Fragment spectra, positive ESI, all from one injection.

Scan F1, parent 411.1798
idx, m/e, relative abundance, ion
1, 137.0596, 18, C8H9O2+
2, 231.0803, 14, C17H11O+
3, 263.1060, 35, C18H15O2+
4, 276.0774, 15, 
5, 291.1011, 90, C19H15O3+
6, 292.1068, 17, 
7, 293.0807, 10, C18H13O4+
8, 308.1029, 15, 
9, 323.1269, 100, C20H19O4+ (C4H8O2 lost)
10, 324.1313, 9, 
Assignment: Ion C24H27O6+, likely [M+H]+ of C24H26O6; structure open. Confidence 0.75. RT = 9.7 min

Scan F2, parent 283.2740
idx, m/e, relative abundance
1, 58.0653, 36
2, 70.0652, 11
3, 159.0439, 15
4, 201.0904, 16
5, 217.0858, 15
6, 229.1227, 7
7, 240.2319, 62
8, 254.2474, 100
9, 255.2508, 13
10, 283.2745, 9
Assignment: Small ions: 70.0652 C4H8N+, 58.0653 C3H8N+. Ranked ion formulas (unconfirmed): C17H35N2O+ (score 0.21, explains 42%). RT = 9.7 min

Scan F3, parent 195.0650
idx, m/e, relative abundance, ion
1, 71.0126, 74, C3H3O2+
2, 81.0334, 41, C5H5O+
3, 89.0596, 76, 
4, 113.9635, 100, 
5, 135.0437, 34, C8H7O2+ (C2H4O2 lost)
6, 163.0378, 36, C9H7O3+ (CH4O lost)
7, 163.0752, 64, 
8, 177.0545, 52, C10H9O3+ (H2O lost)
9, 177.0910, 27, 
10, 195.0644, 29, precursor
Assignment: Ion C10H11O4+, likely [M+H]+ of C10H10O4; structure open. Confidence 0.95. RT = 9.7 min

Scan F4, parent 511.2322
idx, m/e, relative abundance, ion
1, 131.0489, 5, C9H7O+
2, 137.0595, 100, C8H9O2+
3, 151.0750, 34, C9H11O2+
4, 163.0750, 18, C10H11O2+
5, 189.0906, 7, C12H13O2+
6, 203.1062, 7, C13H15O2+
7, 227.1062, 11, C15H15O2+
8, 253.0850, 6, C16H13O3+
9, 255.1010, 9, C16H15O3+
10, 285.1114, 9, C17H17O4+
Assignment: Ion formula probably C29H35O8+. Confidence 0.69. RT = 9.7 min

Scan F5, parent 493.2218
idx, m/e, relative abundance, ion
1, 131.0490, 7, C9H7O+
2, 137.0596, 100, C8H9O2+
3, 151.0752, 36, C9H11O2+
4, 163.0752, 19, C10H11O2+
5, 175.0752, 5, C11H11O2+
6, 189.0909, 8, C12H13O2+
7, 227.1063, 13, C15H15O2+
8, 255.1011, 10, C16H15O3+
9, 285.1117, 7, C17H17O4+
10, 287.1291, 5, C17H19O4+
Assignment: Ion formula probably C29H33O7+. Confidence 0.81. RT = 9.7 min

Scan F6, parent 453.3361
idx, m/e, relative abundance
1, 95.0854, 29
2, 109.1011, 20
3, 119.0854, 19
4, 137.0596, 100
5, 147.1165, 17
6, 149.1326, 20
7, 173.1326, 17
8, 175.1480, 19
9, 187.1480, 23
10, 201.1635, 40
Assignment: Ranked ion formulas (unconfirmed): C30H45O3+ (score 0.82, explains 100%). Under C30H45O3+: assigned ions: 201.1635 C15H21+, 187.1480 C14H19+, 175.1480 C13H19+, 173.1326 C13H17+, 149.1326 C11H17+, 147.1165 C11H15+, 137.0596 C8H9O2+, 119.0854 C9H11+, 109.1011 C8H13+, 95.0854 C7H11+. RT = 9.7 min

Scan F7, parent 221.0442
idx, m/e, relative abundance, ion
1, 133.0285, 30, C8H5O2+ (C3H4O3 lost)
2, 137.0595, 100, C8H9O2+ (C3O3 lost)
3, 161.0596, 37, 
4, 175.0750, 75, 
5, 189.0179, 48, 
6, 189.0546, 41, 
7, 191.0706, 30, 
8, 203.0708, 32, 
9, 207.0283, 76, C10H7O5+ (CH2 lost)
10, 221.0448, 32, precursor
Assignment: Ion formula probably C11H9O5+. Confidence 0.88. RT = 9.8 min

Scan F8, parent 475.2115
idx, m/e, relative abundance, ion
1, 91.0541, 7, C7H7+
2, 131.0490, 18, C9H7O+
3, 137.0593, 61, C8H9O2+
4, 151.0390, 8, C8H7O3+
5, 151.0750, 86, C9H11O2+
6, 163.0750, 38, C10H11O2+
7, 186.2212, 100, 
8, 187.2249, 17, 
9, 189.0913, 6, C12H13O2+
10, 319.1317, 5, C21H19O3+
Assignment: Ion formula probably C29H31O6+. This ion alone may not settle the call. Confidence 0.78. RT = 9.8 min

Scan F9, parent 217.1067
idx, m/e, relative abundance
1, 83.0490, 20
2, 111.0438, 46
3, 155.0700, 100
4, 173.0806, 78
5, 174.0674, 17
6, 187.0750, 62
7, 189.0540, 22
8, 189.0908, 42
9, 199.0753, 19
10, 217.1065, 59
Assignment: Ion formula probably C9H14N4NaO+. RT = 9.8 min

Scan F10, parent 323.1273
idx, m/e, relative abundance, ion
1, 149.0229, 12, C8H5O3+
2, 163.0387, 100, C9H7O3+
3, 164.0423, 12, 
4, 187.0748, 20, C12H11O2+
5, 227.0698, 38, C14H11O3+ (C6H8O lost)
6, 231.0804, 19, C17H11O+ (C3H8O3 lost)
7, 263.1060, 39, C18H15O2+ (C2H4O2 lost)
8, 291.1008, 84, C19H15O3+ (CH4O lost)
9, 292.1067, 14, 
10, 323.1261, 27, precursor
Assignment: Ion formula probably C20H19O4+. Confidence 0.73. RT = 9.8 min

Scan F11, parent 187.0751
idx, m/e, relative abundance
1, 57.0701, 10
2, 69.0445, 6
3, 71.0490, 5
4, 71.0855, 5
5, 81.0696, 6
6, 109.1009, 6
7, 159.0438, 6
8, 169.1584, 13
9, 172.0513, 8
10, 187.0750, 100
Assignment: Ion formula probably C12H11O2+. This ion alone may not settle the call. RT = 9.8 min

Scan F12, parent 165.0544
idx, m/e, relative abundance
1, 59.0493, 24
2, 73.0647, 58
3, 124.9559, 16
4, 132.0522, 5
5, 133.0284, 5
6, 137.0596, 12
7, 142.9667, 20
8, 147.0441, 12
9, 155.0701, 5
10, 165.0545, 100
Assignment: Composition C9H9O3+; not identified further. RT = 9.8 min

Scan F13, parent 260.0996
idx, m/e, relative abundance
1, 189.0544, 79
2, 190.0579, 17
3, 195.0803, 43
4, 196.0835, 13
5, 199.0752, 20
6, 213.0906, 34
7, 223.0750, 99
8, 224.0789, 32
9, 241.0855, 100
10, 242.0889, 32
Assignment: Likely calcium adduct ion: CaC10H22NO2S+. Confidence 0.81. RT = 9.8 min

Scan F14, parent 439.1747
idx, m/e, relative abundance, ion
1, 131.0490, 32, C9H7O+
2, 137.0597, 12, C8H9O2+
3, 181.0651, 11, C13H9O+
4, 195.0802, 31, C14H11O+
5, 199.0749, 11, C13H11O2+
6, 223.0750, 100, C15H11O2+
7, 224.0803, 14, 
8, 241.0855, 83, C15H13O3+
9, 249.0544, 8, C16H9O3+
10, 255.1009, 24, C16H15O3+
Assignment: Ion C25H27O7+, likely [M+H]+ of C25H26O7; structure open. Confidence 0.81. RT = 9.8 min

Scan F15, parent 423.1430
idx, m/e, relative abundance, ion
1, 131.0490, 43, C9H7O+
2, 137.0591, 41, C8H9O2+
3, 163.0387, 56, C9H7O3+
4, 249.0544, 100, C16H9O3+
5, 275.0703, 49, C18H11O3+
6, 289.0858, 40, C19H13O3+
7, 317.0800, 42, C20H13O4+
8, 327.1015, 58, C22H15O3+ (C2H8O4 lost)
9, 335.0919, 35, C20H15O5+ (C4H8O2 lost)
10, 345.1102, 65, C22H17O4+ (C2H6O3 lost)
Assignment: Ion formula probably C24H23O7+. Confidence 0.59. RT = 9.8 min

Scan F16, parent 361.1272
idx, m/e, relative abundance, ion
1, 75.0258, 10, 
2, 131.0487, 11, C9H7O+
3, 137.0595, 43, C8H9O2+
4, 151.0387, 39, C8H7O3+
5, 153.0544, 100, C8H9O3+
6, 163.0750, 29, C10H11O2+
7, 187.0746, 10, C12H11O2+
8, 188.0788, 17, 
9, 191.0700, 95, C11H11O3+
10, 219.0649, 56, C12H11O4+
Assignment: Ion C19H21O7+, likely [M+H]+ of C19H20O7; structure open. Confidence 0.83. RT = 9.8 min

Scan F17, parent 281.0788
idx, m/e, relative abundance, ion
1, 57.0700, 9, C4H9+
2, 101.0596, 25, C5H9O2+
3, 149.0229, 98, C8H5O3+
4, 150.0264, 100, 
5, 151.0282, 8, 
6, 199.0745, 8, C13H11O2+ (C2H3NaO2 lost)
7, 209.0208, 10, C11H6NaO3+ (C4H8O lost)
8, 227.0696, 8, C14H11O3+ (CH3NaO lost)
9, 233.0808, 9, C13H13O4+ (C2HNa lost)
10, 281.0784, 6, precursor
Assignment: Ion formula probably C15H14NaO4+. This ion alone may not settle the call. Confidence 0.88. RT = 9.8 min

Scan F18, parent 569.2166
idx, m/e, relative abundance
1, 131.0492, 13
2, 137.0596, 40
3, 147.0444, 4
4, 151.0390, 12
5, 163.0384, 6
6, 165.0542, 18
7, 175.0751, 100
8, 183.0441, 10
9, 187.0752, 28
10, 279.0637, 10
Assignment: Ranked ion formulas (unconfirmed): C34H33O8+ (score 0.17, explains 100%). RT = 9.8 min

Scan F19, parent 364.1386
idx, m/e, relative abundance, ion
1, 67.0543, 9, C5H7+
2, 95.0489, 9, C6H7O+
3, 135.0439, 8, C8H7O2+
4, 137.0595, 13, C8H9O2+
5, 163.0387, 44, C9H7O3+
6, 191.0336, 20, C10H7O4+
7, 213.0900, 6, C14H13O2+
8, 241.0855, 8, C15H13O3+
9, 287.0907, 100, C16H15O5+ (C2H7NO2 lost)
10, 288.0939, 9, 
Assignment: Ion formula probably C18H22NO7+. Confidence 0.83. RT = 9.9 min

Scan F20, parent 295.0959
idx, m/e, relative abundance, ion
1, 115.0389, 23, C5H7O3+
2, 149.0234, 19, C8H5O3+
3, 157.0493, 100, C7H9O4+
4, 158.0530, 16, 
5, 175.0387, 28, C10H7O3+
6, 213.0906, 57, C14H13O2+ (C4H2O2 lost)
7, 223.0749, 23, C15H11O2+ (C3H4O2 lost)
8, 231.1007, 21, 
9, 241.0851, 24, C15H13O3+ (C3H2O lost)
10, 259.0972, 21, 
Assignment: Ion formula probably C18H15O4+. Confidence 0.80. RT = 9.9 min.
Candidates for C18H14O4 [M+H]+, with the chance of each: HMTQ, C=C1c2ccc3c(c2CCC1O)C(=O)C(=O)c1c(C)coc1-3: 0.14; other: 0.86

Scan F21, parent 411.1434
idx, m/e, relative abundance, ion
1, 123.0438, 27, C7H7O2+
2, 147.0439, 69, C9H7O2+
3, 149.0232, 84, C8H5O3+
4, 161.0595, 26, C10H9O2+
5, 189.0543, 23, C11H9O3+
6, 199.0385, 25, C12H7O3+
7, 203.1063, 100, C13H15O2+
8, 213.0910, 26, C14H13O2+
9, 239.0701, 24, C15H11O3+
10, 257.0799, 22, 
Assignment: Tentatively Medioresil, COc1cc(C2OCC3C(c4cc(OC)c(O)c(OC)c4)OCC23)ccc1O or a related isomer (C21H24O7, [M+Na]+). This ion alone may not settle the call. Confidence 0.70. RT = 9.9 min

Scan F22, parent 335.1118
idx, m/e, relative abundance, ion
1, 79.0540, 13, C6H7+
2, 105.0697, 39, C8H9+
3, 107.0854, 26, C8H11+
4, 135.0803, 33, C9H11O+
5, 165.0547, 45, C9H9O3+
6, 193.0501, 16, C10H9O4+
7, 211.0753, 13, C14H11O2+
8, 229.0857, 100, C14H13O3+
9, 239.0697, 22, C15H11O3+ (C2H8O4 lost)
10, 257.0797, 14, C15H13O4+ (C2H6O3 lost)
Assignment: Ion C17H19O7+, likely [M+H]+ of C17H18O7; structure open. Confidence 0.77. RT = 9.9 min

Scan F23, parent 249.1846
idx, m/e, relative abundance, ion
1, 118.0775, 23, 
2, 149.0232, 9, 
3, 159.0441, 21, 
4, 160.1243, 7, 
5, 161.0958, 100, C11H13O+ (C5H12O lost)
6, 165.0549, 9, 
7, 176.1193, 6, 
8, 195.0800, 12, 
9, 201.0543, 12, 
10, 213.0911, 9, 
Assignment: Ion formula probably C16H25O2+. Confidence 0.59. RT = 9.9 min

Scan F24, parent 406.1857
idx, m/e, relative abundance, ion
1, 131.0490, 13, C9H7O+
2, 137.0595, 100, C8H9O2+
3, 145.0646, 14, C10H9O+
4, 163.0753, 13, C10H11O2+
5, 167.0701, 37, C9H11O3+
6, 173.0595, 46, C11H9O2+
7, 175.0751, 73, C11H11O2+
8, 187.0750, 28, C12H11O2+
9, 205.0857, 55, C12H13O3+
10, 217.0854, 35, C13H13O3+
Assignment: Likely Medioresil, COc1cc(C2OCC3C(c4cc(OC)c(O)c(OC)c4)OCC23)ccc1O or a close isomer (C21H24O7, [M+NH4]+). Likely class: Furanoid lignans. Confidence 0.81. RT = 9.9 min.
Candidates for C21H24O7 [M+NH4]+, with the chance of each: Medioresil, COc1cc(C2OCC3C(c4cc(OC)c(O)c(OC)c4)OCC23)ccc1O: 0.34; COc1cc(C2OCC3C(c4cc(O)c(OC)c(OC)c4)OCC23)ccc1O: 0.06; other: 0.60

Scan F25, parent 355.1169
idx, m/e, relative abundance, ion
1, 131.0490, 28, C9H7O+
2, 135.0439, 37, C8H7O2+
3, 137.0595, 18, C8H9O2+
4, 149.0594, 10, C9H9O2+
5, 161.0596, 16, C10H9O2+
6, 203.0701, 100, C12H11O3+
7, 215.0702, 9, C13H11O3+
8, 277.0860, 11, C18H13O3+ (C2H6O3 lost)
9, 282.0883, 14, 
10, 337.1060, 16, C20H17O5+ (H2O lost)
Assignment: Ion C20H19O6+, likely [M+H]+ of C20H18O6; structure open. Confidence 0.82. RT = 9.9 min

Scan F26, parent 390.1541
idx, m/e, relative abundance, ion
1, 103.0540, 21, C8H7+
2, 131.0489, 100, C9H7O+
3, 132.0523, 5, 
4, 137.0595, 8, C8H9O2+
5, 149.0232, 4, C8H5O3+
6, 151.0389, 6, C8H7O3+
7, 153.0543, 9, C8H9O3+
8, 161.0594, 51, C10H9O2+
9, 175.0751, 4, C11H11O2+
10, 203.0699, 9, C12H11O3+
Assignment: Ion formula probably C20H24NO7+. Confidence 0.81. RT = 9.9 min

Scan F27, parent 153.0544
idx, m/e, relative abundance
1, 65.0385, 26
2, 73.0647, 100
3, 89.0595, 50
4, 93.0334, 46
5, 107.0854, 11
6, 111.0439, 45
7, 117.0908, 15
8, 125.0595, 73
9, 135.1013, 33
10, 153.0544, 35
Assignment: Composition C8H9O3+; not identified further. RT = 9.9 min

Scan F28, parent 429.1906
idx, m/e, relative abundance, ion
1, 137.0596, 100, C8H9O2+
2, 187.0752, 53, C12H11O2+
3, 189.0909, 35, C12H13O2+
4, 217.0857, 43, C13H13O3+
5, 247.0751, 47, 
6, 279.1012, 31, C18H15O3+
7, 283.0598, 23, C16H11O5+
8, 291.1008, 44, 
9, 311.1270, 23, C19H19O4+
10, 323.1273, 37, C20H19O4+
Assignment: Ion C24H29O7+, likely [M+H]+ of C24H28O7; structure open. Confidence 0.84. RT = 10.0 min

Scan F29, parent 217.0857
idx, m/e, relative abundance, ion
1, 111.0438, 52, C6H7O2+
2, 131.0490, 52, C9H7O+ (C4H6O2 lost)
3, 155.0699, 100, 
4, 159.0437, 57, C10H7O2+ (C3H6O lost)
5, 173.0804, 80, 
6, 174.0672, 21, 
7, 187.0386, 78, C11H7O3+ (C2H6 lost)
8, 187.0749, 46, C12H11O2+ (CH2O lost)
9, 189.0909, 40, C12H13O2+ (CO lost)
10, 217.0855, 42, precursor
Assignment: Composition C13H13O3+; not identified further. Confidence 0.98. RT = 10.0 min

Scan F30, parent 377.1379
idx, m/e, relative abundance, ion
1, 123.0438, 13, C7H7O2+
2, 137.0594, 10, C8H9O2+
3, 181.0643, 10, C13H9O+
4, 195.0801, 17, C14H11O+
5, 199.0749, 9, C13H11O2+
6, 223.0748, 61, C15H11O2+
7, 224.0805, 9, 
8, 241.0853, 100, C15H13O3+
9, 242.0887, 9, 
10, 267.1008, 5, C17H15O3+
Assignment: Ion formula probably C23H21O5+. Confidence 0.65. RT = 10.0 min

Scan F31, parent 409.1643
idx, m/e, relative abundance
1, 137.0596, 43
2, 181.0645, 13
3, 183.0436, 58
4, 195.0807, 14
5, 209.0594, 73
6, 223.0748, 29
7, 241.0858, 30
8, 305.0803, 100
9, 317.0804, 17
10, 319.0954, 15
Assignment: Ranked ion formulas (unconfirmed): C24H25O6+ (score 0.63, explains 88%). Under C24H25O6+: peaks explained: 319.0954 C20H15O4+, 305.0803 C19H13O4+, 241.0858 C15H13O3+, 223.0748 C15H11O2+, 209.0594 C14H9O2+, 195.0807 C14H11O+, 183.0436 C12H7O2+, 181.0645 C13H9O+, 137.0596 C8H9O2+. RT = 10.0 min

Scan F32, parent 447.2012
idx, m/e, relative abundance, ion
1, 137.0594, 100, C8H9O2+
2, 187.0750, 79, C12H11O2+
3, 189.0907, 45, C12H13O2+
4, 217.0854, 61, C13H13O3+
5, 247.0747, 41, 
6, 263.1063, 19, 
7, 279.1009, 37, 
8, 291.1009, 49, 
9, 311.1270, 37, C19H19O4+
10, 323.1266, 49, 
Assignment: Ion formula probably C24H31O8+. Confidence 0.66. RT = 10.0 min

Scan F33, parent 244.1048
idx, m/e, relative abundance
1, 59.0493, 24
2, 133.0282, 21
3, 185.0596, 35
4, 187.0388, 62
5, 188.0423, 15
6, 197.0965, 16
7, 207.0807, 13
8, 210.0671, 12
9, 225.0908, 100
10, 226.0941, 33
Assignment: Likely calcium adduct ion: CaC10H22NOS+. Confidence 0.68. RT = 10.0 min

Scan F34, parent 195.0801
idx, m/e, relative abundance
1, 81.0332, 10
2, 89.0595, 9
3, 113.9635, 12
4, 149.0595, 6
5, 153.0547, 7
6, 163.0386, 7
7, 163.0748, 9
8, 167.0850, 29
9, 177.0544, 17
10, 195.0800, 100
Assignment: Ion C14H11O+, likely [M+H]+ of C14H10O; structure open. RT = 10.0 min

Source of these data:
Organisms in the study include: Bacteria, Fungi
Mass spectrometer: Q Exactive Plus
Material: wood shavings extract
Extract: 50% methanol soak
Method: reverse phase LC-MS/MS, Q Exactive Plus
Project: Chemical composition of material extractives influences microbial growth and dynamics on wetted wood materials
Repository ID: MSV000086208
